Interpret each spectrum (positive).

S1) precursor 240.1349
strong (>30%): 110.0720 [C5H8N3+] 111.0144 113.0101 170.0929 [C7H12N3O2+ (loss of C4H6O)] 180.1137 [C9H14N3O+ (loss of C2H4O2)]
medium (5-30%): 89.0606 112.0174 127.0092 129.0047 171.0962 189.0492 240.1348 [C11H18N3O3+ (precursor)]
Tentative composition C11H18N3O3+. This ion alone may not settle the call. RT 1.5 min.

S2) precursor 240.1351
strong (>30%): 110.0720 [C5H8N3+] 170.0929 [C7H12N3O2+ (loss of C4H6O)] 180.1138 [C9H14N3O+ (loss of C2H4O2)]
medium (5-30%): 153.0661 [C7H9N2O2+ (loss of C4H9NO)] 171.0962 208.1090 [C10H14N3O2+ (loss of CH4O)] 240.1349 [C11H18N3O3+ (precursor)]
weak (<5%): 222.1242 [C11H16N3O2+ (loss of H2O)]
[M+H]+ of C11H17N3O3; a weak lead is methyl 2-(butanoylamino)-3-(1H-imidazol-5-yl)propanoate, CCCC(=O)NC(Cc1cnc[nH]1)C(=O)OC or something close to it. RT 6.0 min.
Chance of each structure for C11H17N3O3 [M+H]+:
methyl 2-(butanoylamino)-3-(1H-imidazol-5-yl)propanoate, CCCC(=O)NC(Cc1cnc[nH]1)C(=O)OC (0.32)
not listed (0.68)

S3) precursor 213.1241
strong (>30%): 139.0030 143.0820 [C6H11N2O2+ (loss of C4H6O)]
medium (5-30%): 83.0613 [C4H7N2+] 111.0084 [C5H3O3+] 144.0852 157.0136 213.1241 [C10H17N2O3+ (precursor)]
C10H17N2O3+; most likely C10H16N2O3 as [M+H]+. No structure assigned. RT 6.3 min.

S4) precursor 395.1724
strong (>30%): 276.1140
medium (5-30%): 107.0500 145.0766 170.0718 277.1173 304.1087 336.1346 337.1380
Fragments with one fitting formula: 170.0718 C10H8N3+, 145.0766 C9H9N2+, 107.0500 C7H7O+. No formula scored well. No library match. RT 7.2 min.

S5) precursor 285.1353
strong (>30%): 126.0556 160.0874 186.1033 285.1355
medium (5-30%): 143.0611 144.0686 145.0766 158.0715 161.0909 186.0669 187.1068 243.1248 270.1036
Mass differences fit C2H2O to 243.1248. Fragments with one fitting formula: 160.0874 C9H10N3+, 158.0715 C9H8N3+, 145.0766 C9H9N2+, 143.0611 C9H7N2+, 126.0556 C6H8NO2+. Tentative formulas, best first: C15H17N4O2+ 0.39. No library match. RT 7.5 min.

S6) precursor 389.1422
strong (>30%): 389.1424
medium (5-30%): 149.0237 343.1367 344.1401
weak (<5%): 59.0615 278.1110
Mass differences fit CH2O2 to 343.1367. Fragments with one fitting formula: 149.0237 C8H5O3+. Commonly read as 149.0237 (phthalate), though other structures fit. No formula scored well. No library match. RT 7.7 min.

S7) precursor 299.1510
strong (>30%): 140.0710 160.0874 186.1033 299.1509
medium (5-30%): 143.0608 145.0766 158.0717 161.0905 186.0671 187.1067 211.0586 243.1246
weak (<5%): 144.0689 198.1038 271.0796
Tentative formulas, best first: C16H19N4O2+ 0.80. Top candidate: [M+H]+ of C16H18N4O2. Under C16H19N4O2+: assigned ions: 243.1246 C13H15N4O+, 198.1038 C12H12N3+, 186.1033 C11H12N3+, 186.0671 C10H8N3O+, 160.0874 C9H10N3+, 158.0717 C9H8N3+, 145.0766 C9H9N2+, 143.0608 C9H7N2+, 140.0710 C7H10NO2+. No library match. RT 7.8 min.

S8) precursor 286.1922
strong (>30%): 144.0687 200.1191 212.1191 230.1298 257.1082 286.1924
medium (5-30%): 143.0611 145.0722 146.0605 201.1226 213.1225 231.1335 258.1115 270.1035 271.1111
Mass differences fit C4H8 to 230.1298. Fragments with one fitting formula: 143.0611 C9H7N2+. Tentative formulas, best first: C17H24N3O+ 0.40. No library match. RT 8.5 min.

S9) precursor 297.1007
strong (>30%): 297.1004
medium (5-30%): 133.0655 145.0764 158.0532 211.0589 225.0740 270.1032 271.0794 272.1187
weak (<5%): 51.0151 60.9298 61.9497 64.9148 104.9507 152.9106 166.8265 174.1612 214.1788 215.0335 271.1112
Fragments with one fitting formula: 145.0764 C9H9N2+. No formula scored well. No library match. RT 8.8 min.

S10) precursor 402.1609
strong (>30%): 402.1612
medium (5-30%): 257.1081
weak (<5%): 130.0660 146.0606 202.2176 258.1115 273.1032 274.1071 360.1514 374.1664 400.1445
Fragments with one fitting formula: 130.0660 C9H8N+. No formula scored well. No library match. RT 9.7 min.

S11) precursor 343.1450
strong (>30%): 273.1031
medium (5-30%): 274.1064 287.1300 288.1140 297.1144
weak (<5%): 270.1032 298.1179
Tentative formulas, best first: C13H29O6P2+ 0.10. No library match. RT 9.8 min.

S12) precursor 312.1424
strong (>30%): 112.0223 [C5H6NS+] 201.1283 [C14H17O+]
medium (5-30%): 113.0255 202.1317
weak (<5%): 173.0966 [C12H13O+] 312.1422 [C19H22NOS+ (precursor)]
Tentative composition C19H22NOS+. RT 10.8 min.

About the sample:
Organism: Homo sapiens
MS platform: Q Exactive
Material: cultured cells
Study: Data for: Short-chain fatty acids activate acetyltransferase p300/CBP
